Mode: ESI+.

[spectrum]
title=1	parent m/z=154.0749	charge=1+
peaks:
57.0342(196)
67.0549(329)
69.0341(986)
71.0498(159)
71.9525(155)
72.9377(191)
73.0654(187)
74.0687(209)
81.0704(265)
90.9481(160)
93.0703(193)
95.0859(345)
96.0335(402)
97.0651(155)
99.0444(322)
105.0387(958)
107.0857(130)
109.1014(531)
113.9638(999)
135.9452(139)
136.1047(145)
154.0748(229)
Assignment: By mass alone: 99.0444 C5H7O2+, 97.0651 C6H9O+, 93.0703 C7H9+. Formula: undetermined. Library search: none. RT = 389 s

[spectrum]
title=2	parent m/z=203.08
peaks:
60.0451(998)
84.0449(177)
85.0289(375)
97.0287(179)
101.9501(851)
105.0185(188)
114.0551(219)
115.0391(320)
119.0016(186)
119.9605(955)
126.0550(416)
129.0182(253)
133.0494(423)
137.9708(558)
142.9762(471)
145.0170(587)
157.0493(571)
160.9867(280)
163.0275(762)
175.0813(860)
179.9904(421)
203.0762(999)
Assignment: By mass alone: 157.0493 C7H9O4+, 133.0494 C5H9O4+, 129.0182 C5H5O4+, 126.0550 C6H8NO2+, 114.0551 C5H8NO2+, 97.0287 C5H5O2+. Formula: undetermined. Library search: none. RT = 348 s

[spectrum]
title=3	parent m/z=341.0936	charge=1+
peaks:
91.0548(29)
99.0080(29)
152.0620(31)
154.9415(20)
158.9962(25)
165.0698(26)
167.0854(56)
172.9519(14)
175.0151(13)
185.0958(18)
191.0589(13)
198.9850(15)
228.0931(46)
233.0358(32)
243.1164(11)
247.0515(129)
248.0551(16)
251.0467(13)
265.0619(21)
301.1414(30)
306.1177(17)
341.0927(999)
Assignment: By mass alone: 99.0080 C4H3O3+. Formula: undetermined. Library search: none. RT = 386 s

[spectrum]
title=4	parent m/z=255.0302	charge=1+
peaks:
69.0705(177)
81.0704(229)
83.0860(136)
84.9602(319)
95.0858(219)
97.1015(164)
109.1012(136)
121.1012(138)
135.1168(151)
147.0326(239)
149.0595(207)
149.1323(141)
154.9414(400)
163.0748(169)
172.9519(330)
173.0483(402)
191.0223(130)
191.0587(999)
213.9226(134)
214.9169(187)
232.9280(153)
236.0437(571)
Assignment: Formula: undetermined. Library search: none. RT = 407 s

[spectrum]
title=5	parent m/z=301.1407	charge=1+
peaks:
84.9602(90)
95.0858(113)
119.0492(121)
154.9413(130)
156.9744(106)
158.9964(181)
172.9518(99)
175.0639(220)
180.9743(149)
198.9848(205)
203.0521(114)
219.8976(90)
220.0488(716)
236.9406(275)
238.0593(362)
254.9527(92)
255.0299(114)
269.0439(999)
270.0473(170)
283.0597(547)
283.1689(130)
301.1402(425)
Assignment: By mass alone: 95.0858 C7H11+. Formula: undetermined. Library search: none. RT = 375 s

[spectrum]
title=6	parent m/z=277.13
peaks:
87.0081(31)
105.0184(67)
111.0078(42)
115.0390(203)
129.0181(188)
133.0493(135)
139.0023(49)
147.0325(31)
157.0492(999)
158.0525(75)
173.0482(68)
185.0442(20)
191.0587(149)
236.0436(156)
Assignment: By mass alone: 129.0181 C5H5O4+, 115.0390 C5H7O3+, 105.0184 C3H5O4+. Formula: undetermined. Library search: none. RT = 362 s

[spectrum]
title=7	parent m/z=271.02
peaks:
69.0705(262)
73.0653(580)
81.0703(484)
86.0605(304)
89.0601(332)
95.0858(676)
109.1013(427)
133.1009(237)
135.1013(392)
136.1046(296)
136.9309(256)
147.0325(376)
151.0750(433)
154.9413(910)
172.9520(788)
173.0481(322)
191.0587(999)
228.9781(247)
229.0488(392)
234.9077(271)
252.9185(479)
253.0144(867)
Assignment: Formula: undetermined. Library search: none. RT = 353 s

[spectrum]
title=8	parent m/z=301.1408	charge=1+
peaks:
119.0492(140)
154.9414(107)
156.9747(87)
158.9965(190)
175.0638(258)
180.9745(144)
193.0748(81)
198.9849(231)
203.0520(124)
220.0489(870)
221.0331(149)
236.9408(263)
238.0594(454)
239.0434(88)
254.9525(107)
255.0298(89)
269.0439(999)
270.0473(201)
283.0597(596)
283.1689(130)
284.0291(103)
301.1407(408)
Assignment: Formula: undetermined. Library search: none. RT = 355 s

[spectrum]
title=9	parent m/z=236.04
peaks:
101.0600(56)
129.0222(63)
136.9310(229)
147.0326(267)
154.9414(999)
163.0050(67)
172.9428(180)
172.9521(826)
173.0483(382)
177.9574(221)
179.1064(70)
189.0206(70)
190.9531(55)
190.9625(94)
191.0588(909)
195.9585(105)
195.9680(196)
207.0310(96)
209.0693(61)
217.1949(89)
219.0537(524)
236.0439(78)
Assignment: Formula: undetermined. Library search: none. RT = 400 s

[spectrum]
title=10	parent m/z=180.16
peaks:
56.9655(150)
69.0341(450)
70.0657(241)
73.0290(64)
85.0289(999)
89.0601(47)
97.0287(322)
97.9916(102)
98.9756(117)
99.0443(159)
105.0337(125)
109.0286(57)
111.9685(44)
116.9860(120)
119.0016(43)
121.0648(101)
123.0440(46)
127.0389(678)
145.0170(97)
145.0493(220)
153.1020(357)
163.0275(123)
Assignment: Formula: undetermined. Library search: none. RT = 366 s

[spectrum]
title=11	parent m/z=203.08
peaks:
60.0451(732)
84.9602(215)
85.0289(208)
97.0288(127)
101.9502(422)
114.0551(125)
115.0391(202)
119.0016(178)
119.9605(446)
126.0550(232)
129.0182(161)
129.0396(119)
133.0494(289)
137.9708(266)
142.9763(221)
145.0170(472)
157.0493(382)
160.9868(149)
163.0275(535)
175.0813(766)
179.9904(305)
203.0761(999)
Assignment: By mass alone: 157.0493 C7H9O4+, 133.0494 C5H9O4+, 129.0182 C5H5O4+, 126.0550 C6H8NO2+, 114.0551 C5H8NO2+, 97.0288 C5H5O2+. Formula: undetermined. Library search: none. RT = 368 s

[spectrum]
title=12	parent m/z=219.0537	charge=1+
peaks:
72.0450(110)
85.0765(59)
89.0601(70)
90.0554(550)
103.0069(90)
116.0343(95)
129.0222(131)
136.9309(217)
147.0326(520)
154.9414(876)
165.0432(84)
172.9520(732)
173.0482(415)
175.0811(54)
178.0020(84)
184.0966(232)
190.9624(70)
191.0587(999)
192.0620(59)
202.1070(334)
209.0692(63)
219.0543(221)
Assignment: By mass alone: 116.0343 C4H6NO3+, 90.0554 C3H8NO2+. Formula: undetermined. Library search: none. RT = 357 s

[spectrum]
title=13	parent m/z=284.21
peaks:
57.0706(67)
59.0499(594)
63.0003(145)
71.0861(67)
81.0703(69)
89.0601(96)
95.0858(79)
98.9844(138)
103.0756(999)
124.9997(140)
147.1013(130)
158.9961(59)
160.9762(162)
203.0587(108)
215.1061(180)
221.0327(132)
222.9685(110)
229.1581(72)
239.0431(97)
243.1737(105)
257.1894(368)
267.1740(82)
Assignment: By mass alone: 95.0858 C7H11+. Formula: undetermined. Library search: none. RT = 361 s

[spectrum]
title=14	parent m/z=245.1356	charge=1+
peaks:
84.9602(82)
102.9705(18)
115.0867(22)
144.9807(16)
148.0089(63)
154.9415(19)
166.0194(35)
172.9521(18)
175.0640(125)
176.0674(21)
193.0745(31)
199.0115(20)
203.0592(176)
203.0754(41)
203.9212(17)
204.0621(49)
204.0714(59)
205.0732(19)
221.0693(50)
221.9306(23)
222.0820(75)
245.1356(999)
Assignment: By mass alone: 115.0867 C5H11N2O+. Formula: undetermined. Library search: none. RT = 372 s

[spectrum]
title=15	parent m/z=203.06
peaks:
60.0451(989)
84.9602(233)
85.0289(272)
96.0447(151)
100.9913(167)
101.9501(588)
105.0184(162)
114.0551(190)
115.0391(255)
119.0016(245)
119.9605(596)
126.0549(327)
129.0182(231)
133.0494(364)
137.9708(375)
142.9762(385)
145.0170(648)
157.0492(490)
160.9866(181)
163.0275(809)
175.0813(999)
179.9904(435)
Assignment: By mass alone: 126.0549 C6H8NO2+, 114.0551 C5H8NO2+, 96.0447 C5H6NO+. Formula: undetermined. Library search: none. RT = 368 s

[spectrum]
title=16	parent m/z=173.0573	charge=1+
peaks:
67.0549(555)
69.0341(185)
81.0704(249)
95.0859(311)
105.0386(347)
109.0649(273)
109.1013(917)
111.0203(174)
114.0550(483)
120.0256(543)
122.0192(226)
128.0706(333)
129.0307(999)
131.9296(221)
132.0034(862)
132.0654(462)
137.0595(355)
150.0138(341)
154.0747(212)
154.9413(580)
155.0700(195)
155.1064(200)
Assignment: By mass alone: 137.0595 C8H9O2+, 114.0550 C5H8NO2+, 109.0649 C7H9O+. Formula: undetermined. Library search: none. RT = 361 s

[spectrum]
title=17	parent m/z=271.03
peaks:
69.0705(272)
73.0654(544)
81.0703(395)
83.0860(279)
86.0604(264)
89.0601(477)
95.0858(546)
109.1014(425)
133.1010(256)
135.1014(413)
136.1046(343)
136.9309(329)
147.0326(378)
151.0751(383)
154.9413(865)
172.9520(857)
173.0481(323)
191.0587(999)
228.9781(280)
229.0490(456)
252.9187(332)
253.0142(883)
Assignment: Formula: undetermined. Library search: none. RT = 374 s

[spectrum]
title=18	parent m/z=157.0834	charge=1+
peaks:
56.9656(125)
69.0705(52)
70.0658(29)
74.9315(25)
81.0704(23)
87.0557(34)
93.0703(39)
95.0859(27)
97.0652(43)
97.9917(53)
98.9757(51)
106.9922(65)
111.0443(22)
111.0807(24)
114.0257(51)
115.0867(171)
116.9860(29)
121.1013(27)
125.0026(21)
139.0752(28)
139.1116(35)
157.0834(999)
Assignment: By mass alone: 115.0867 C5H11N2O+, 111.0443 C6H7O2+. Formula: undetermined. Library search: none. RT = 374 s

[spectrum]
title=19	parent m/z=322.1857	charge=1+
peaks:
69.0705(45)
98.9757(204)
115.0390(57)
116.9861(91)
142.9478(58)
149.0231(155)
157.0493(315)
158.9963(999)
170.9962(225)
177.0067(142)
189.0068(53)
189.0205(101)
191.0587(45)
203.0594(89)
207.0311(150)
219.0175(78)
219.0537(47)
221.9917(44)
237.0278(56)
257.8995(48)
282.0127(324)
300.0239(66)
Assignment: By mass alone: 115.0390 C5H7O3+. Formula: undetermined. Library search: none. RT = 387 s

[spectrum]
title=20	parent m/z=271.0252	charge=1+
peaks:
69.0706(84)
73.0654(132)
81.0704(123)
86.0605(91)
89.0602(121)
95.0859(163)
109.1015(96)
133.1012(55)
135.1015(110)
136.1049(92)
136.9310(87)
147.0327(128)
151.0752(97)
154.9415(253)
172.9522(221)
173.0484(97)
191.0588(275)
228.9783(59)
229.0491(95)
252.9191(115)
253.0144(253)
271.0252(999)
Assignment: By mass alone: 151.0752 C9H11O2+. Formula: undetermined. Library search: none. RT = 395 s

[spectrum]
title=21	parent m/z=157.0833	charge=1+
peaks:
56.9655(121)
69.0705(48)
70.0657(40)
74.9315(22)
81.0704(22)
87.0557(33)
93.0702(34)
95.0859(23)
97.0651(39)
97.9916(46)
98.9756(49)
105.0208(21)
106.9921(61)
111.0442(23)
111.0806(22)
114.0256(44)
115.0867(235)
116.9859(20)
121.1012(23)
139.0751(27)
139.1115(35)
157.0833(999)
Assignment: By mass alone: 115.0867 C5H11N2O+, 111.0442 C6H7O2+. Formula: undetermined. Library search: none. RT = 354 s

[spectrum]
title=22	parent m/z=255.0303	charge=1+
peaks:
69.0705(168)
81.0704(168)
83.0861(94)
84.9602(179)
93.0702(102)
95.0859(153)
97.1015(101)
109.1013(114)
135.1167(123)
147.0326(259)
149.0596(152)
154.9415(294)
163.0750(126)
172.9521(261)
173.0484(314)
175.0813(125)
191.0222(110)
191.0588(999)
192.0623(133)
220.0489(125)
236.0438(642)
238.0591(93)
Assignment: Formula: undetermined. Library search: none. RT = 370 s

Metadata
Source: Aspergillus wentii
MS platform: Q Exactive
Study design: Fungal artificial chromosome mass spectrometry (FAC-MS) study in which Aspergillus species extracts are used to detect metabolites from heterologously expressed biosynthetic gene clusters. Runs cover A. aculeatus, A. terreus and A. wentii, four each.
Project: FAC-MS A terreus
Tags: FAC-MS
